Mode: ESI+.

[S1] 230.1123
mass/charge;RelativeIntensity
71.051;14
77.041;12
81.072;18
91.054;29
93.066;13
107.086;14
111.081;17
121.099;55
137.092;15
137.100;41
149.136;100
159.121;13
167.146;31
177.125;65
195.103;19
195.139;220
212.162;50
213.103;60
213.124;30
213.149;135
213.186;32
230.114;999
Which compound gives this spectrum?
Not annotated. Retention time: 28 s.

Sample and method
Source: Mus musculus
Study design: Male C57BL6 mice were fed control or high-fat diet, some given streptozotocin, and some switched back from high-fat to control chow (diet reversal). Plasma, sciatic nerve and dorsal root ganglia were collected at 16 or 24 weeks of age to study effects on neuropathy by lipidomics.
Strain: C57BL/6
Treatment: high-fat diet plus streptozotocin
Material: sciatic nerve
Time: 24 weeks of age
Project: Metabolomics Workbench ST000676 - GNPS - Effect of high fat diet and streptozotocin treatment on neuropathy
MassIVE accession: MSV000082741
